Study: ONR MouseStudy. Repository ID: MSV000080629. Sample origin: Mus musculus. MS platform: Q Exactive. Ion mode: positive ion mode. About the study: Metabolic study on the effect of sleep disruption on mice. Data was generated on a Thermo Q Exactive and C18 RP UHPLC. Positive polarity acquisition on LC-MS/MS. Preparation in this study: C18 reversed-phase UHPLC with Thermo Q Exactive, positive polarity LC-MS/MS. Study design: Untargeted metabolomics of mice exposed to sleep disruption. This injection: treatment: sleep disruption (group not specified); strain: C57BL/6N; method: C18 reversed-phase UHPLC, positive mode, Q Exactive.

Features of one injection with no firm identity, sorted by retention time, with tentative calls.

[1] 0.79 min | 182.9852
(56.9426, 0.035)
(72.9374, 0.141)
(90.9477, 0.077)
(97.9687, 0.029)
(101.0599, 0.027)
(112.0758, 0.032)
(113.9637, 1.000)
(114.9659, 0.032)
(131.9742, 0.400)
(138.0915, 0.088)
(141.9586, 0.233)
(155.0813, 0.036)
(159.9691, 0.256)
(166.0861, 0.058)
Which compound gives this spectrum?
Reads as inorganic or metal-containing ion.

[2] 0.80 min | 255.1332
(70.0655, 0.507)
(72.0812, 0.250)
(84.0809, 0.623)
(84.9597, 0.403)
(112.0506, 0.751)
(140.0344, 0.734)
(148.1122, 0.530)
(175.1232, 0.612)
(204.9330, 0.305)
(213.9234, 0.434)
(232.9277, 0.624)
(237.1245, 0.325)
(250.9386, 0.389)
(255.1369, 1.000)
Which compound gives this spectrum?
By mass alone: 148.1122 C10H14N+, 140.0344 C6H6NO3+, 84.0809 C5H10N+, 72.0812 C4H10N+, 70.0655 C4H8N+. Often a marker: 84.0809 (lysine or pipecolate immonium), 70.0655 (proline immonium); isomers are possible.

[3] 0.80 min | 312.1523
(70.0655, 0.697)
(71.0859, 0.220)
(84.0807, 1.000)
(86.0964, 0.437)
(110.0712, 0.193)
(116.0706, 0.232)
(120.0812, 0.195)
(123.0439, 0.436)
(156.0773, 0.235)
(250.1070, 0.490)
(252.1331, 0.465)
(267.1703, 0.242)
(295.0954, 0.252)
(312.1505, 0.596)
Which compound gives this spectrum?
By mass alone: 120.0812 C8H10N+, 116.0706 C5H10NO2+, 110.0712 C5H8N3+, 86.0964 C5H12N+, 84.0807 C5H10N+, 71.0859 C5H11+, 70.0655 C4H8N+. Often a marker: 120.0812 (phenylalanine immonium), 110.0712 (histidine immonium), 86.0964 (leucine or isoleucine immonium); isomers are possible.

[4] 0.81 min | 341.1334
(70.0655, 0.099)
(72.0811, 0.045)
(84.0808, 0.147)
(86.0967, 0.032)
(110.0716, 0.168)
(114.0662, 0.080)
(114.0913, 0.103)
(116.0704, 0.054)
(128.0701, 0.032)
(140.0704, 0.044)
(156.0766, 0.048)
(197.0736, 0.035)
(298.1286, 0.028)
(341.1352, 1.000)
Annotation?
Mass differences fit HNCO to 298.1286. By mass alone: 156.0766 C6H10N3O2+, 116.0704 C5H10NO2+, 114.0662 C4H8N3O+, 86.0967 C5H12N+, 84.0808 C5H10N+, 72.0811 C4H10N+, 70.0655 C4H8N+. Often a marker: 86.0967 (leucine or isoleucine immonium), 84.0808 (lysine or pipecolate immonium), 70.0655 (proline immonium); isomers are possible.

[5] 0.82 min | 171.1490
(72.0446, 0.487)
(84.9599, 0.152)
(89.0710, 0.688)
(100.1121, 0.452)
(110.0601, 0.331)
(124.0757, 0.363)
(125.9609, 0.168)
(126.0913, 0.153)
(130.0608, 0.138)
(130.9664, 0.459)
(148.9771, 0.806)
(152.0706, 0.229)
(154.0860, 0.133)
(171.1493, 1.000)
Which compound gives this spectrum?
Ion C9H19N2O+, likely [M+H]+ of C9H18N2O; structure open.

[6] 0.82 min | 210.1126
(70.0654, 0.133) (C4H8N+ loss of C7H8O3)
(84.0807, 0.242) (C5H10N+ loss of C6H6O3)
(86.0964, 0.139) (C5H12N+ loss of C6H4O3)
(87.0440, 0.203) (C4H7O2+ loss of C7H9NO)
(110.0599, 0.124) (C6H8NO+ loss of C5H8O2)
(111.0917, 0.150)
(124.0759, 0.469) (C7H10NO+ loss of C4H6O2)
(148.1121, 0.203) (C10H14N+ loss of CH2O3)
(156.1152, 0.650)
(163.0584, 0.247)
(167.0707, 0.130) (C9H11O3+ loss of C2H5N)
(168.0767, 0.161)
(192.1014, 0.171) (C11H14NO2+ loss of H2O)
(210.1118, 1.000) (C11H16NO3+ precursor)
Annotation?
Ion C11H16NO3+, likely [M+H]+ of C11H15NO3; structure open.

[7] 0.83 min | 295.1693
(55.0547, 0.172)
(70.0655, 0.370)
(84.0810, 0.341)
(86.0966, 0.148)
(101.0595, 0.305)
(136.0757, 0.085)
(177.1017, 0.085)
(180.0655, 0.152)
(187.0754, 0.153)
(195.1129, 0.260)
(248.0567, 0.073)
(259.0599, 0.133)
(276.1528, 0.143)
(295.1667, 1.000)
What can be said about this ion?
By mass alone: 86.0966 C5H12N+, 84.0810 C5H10N+, 70.0655 C4H8N+, 55.0547 C4H7+. Often a marker: 86.0966 (leucine or isoleucine immonium), 84.0810 (lysine or pipecolate immonium), 70.0655 (proline immonium); isomers are possible.

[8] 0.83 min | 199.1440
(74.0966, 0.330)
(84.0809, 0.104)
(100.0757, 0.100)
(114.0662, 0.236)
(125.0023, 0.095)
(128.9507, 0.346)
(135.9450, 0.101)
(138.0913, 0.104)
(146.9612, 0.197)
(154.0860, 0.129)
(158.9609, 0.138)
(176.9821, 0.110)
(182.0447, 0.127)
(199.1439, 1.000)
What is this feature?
Ion formula probably C10H19N2O2+.
